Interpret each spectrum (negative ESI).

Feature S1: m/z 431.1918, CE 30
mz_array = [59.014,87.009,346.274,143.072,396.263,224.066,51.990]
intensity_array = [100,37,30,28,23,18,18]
label = ["C2H3O2-","C3H3O3-","","C7H11O3-","","",""]
ID: Ion formula probably C20H31O10-. Confidence 0.69. The spectrum may be mixed. tR 4.2 min.

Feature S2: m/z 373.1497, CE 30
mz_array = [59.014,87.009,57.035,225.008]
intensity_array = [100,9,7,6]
label = ["C2H3O2-","C3H3O3-","C3H5O-",""]
ID: Composition C17H25O9-; not identified further. A better scan would help confirm this. Confidence 0.94. The spectrum may be mixed. tR 4.2 min.

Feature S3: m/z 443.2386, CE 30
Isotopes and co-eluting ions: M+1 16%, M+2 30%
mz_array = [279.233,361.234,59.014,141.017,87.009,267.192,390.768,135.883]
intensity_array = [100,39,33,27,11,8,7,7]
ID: Candidate ion formulas, none certain: C21H35N2O8- 0.23. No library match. tR 4.2 min.

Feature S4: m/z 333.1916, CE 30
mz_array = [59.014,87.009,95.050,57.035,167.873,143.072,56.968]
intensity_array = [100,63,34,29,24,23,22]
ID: Candidate ion formulas, none certain: C16H29O7- 0.68. Under C16H29O7-: assigned ions: 95.050 C6H7O-, 87.009 C3H3O3-, 59.014 C2H3O2-, 57.035 C3H5O-. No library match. The spectrum may be mixed. tR 4.2 min.

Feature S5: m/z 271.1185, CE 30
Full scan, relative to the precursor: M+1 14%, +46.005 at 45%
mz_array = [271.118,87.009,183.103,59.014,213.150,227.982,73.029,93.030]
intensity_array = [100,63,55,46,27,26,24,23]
label = ["C13H19O6- (precursor)","C3H3O3-","C10H15O3- loss of C3H4O3","C2H3O2-","","","C3H5O2-",""]
ID: Ion formula probably C13H19O6-. Confidence 0.62. tR 4.2 min.

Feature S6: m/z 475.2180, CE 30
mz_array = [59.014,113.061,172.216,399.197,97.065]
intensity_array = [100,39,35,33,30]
label = ["C2H3O2-","C6H9O2-","","","C6H9O-"]
ID: Ion formula probably C22H35O11-. A better scan would help confirm this. Confidence 0.73. The spectrum may be mixed. tR 4.3 min.

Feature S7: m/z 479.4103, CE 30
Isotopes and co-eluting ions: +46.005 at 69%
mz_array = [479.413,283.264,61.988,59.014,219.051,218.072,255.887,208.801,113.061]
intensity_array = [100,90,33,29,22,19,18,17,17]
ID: Formula: undetermined. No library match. tR 4.3 min.

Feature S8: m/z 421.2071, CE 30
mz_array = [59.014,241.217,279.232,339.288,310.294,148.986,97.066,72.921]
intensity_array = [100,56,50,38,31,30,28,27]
label = ["C2H3O2-","C15H29O2-","","","","","C6H9O-",""]
ID: Ion formula probably C19H33O10-. This ion alone may not settle the call. Confidence 0.84. The spectrum may be mixed. tR 4.3 min.

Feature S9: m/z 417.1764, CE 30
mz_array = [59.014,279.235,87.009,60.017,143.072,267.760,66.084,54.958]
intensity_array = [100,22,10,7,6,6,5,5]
label = ["C2H3O2-","","C3H3O3-","","","","",""]
ID: Ion formula probably C19H29O10-. A better scan would help confirm this. Confidence 0.89. The spectrum may be mixed. tR 4.3 min.

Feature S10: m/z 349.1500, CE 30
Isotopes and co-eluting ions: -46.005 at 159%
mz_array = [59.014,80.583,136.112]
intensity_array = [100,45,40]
label = ["C2H3O2-","",""]
ID: Composition C15H25O9-; not identified further. This ion alone may not settle the call. Confidence 0.97. tR 4.3 min.

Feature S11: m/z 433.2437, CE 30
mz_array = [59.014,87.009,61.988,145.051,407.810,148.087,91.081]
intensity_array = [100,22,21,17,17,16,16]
label = ["C2H3O2-","C3H3O3-","","C6H9O4-","","",""]
ID: Ion formula probably C21H37O9-. A better scan would help confirm this. Confidence 0.73. The spectrum may be mixed. tR 4.3 min.

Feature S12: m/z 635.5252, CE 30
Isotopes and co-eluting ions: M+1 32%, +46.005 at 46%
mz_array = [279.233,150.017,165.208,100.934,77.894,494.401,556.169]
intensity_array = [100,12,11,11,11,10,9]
label = ["C18H31O2-","","","","","",""]
ID: Ion formula probably C39H71O6-. Confidence 0.65. tR 4.3 min.

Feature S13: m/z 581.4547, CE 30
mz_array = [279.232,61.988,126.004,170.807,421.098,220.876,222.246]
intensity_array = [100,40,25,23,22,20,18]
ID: Ion formula probably C36H62NaO4-. This ion alone may not settle the call. Much of the strong signal is not assigned to this ion. The spectrum may be mixed. tR 4.3 min.

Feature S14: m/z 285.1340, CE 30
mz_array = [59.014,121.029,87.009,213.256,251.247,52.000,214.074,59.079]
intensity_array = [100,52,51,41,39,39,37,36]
label = ["C2H3O2-","C7H5O2-","C3H3O3-","","","","",""]
ID: Ion formula probably C14H21O6-. Confidence 0.73. The spectrum may be mixed. tR 4.3 min.

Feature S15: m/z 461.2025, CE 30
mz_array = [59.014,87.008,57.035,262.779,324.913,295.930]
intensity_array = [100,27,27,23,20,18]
label = ["C2H3O2-","C3H3O3-","C3H5O-","","",""]
ID: Composition C21H33O11-; not identified further. A better scan would help confirm this. Confidence 0.97. The spectrum may be mixed. tR 4.3 min.

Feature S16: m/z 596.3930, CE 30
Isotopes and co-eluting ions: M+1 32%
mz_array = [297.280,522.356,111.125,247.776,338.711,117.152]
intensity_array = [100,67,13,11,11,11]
label = ["C19H37O2-","C26H53NO7P- loss of C3H6O2","","","",""]
ID: Ion formula probably C29H59NO9P-. Confidence 0.65. tR 4.3 min.

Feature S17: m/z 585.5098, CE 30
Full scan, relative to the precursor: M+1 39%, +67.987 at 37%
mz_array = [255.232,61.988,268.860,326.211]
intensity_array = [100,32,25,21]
label = ["C16H31O2-","","",""]
ID: Ion formula probably C35H69O6-. Confidence 0.63. tR 4.3 min.

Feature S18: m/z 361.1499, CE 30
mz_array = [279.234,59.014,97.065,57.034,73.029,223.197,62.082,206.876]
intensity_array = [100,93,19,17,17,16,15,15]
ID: Ion formula probably C16H25O9-. A better scan would help confirm this. Much of the strong signal is not assigned to this ion. The spectrum may be mixed. tR 4.3 min.

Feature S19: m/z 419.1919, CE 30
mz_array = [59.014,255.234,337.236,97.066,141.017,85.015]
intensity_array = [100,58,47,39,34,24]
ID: Composition C19H31O10-; not identified further. A better scan would help confirm this. The spectrum may be mixed. tR 4.3 min.

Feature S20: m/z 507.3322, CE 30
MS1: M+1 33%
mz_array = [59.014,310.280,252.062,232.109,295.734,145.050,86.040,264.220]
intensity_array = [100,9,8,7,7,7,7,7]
label = ["C2H3O2-","","","","","C6H9O4-","",""]
ID: Ion formula probably C29H47O7-. Confidence 0.59. tR 4.3 min.

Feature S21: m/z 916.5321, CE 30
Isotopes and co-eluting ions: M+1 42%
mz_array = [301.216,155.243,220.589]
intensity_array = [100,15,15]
label = ["C20H29O2-","",""]
ID: Ion formula probably C48H80NNaO12P-. This ion alone may not settle the call. Confidence 0.85. tR 4.4 min.

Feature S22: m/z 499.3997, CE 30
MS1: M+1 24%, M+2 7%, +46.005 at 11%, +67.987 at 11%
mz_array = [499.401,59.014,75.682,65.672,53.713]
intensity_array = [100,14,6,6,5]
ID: Ion formula probably C29H55O6-. This ion alone may not settle the call. tR 4.4 min.

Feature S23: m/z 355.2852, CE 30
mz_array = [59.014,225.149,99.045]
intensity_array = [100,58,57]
label = ["C2H3O2-","C13H21O3-","C5H7O2-"]
ID: Ion formula probably C21H39O4-. Confidence 0.89. The spectrum may be mixed. tR 4.4 min.

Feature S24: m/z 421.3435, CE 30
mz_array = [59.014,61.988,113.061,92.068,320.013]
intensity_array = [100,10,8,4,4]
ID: Formula: undetermined. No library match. The spectrum may be mixed. tR 4.4 min.

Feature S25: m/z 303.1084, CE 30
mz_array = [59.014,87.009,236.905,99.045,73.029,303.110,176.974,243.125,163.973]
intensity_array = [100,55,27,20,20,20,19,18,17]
label = ["C2H3O2-","C3H3O3-","","C5H7O2-","C3H5O2-","C13H19O8- (precursor)","","",""]
ID: Ion formula probably C13H19O8-. Confidence 0.66. The spectrum may be mixed. tR 4.4 min.

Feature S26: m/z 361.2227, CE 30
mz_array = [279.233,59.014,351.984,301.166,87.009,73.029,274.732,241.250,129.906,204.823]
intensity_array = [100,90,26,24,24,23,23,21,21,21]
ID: Ion formula probably C18H33O7-. The spectrum may be mixed. tR 4.4 min.

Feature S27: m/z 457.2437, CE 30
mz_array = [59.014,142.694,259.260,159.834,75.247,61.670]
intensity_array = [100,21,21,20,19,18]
label = ["C2H3O2-","","","","",""]
ID: Ion formula probably C23H37O9-. A better scan would help confirm this. Confidence 0.86. The spectrum may be mixed. tR 4.4 min.

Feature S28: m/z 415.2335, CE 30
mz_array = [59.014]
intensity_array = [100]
label = ["C2H3O2-"]
ID: Ion formula probably C21H35O8-. Confidence 0.64. The spectrum may be mixed. tR 4.4 min.

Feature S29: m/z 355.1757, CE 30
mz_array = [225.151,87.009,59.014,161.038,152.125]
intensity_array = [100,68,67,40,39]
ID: Ion formula probably C18H27O7-. The spectrum may be mixed. tR 4.4 min.

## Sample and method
Organism: Caenorhabditis elegans
Mass spectrometer: Thermo Orbitrap ID-X Tribrid
Method: negative mode lipidomics, C18
Material: whole worms (day 1 adults)
Genotype: wild type
Medium: NGM plates with OP50, 51 mM NaCl
Time: day 1 adult
Sample metadata: sample source: C.Elegans tissue
Dataset: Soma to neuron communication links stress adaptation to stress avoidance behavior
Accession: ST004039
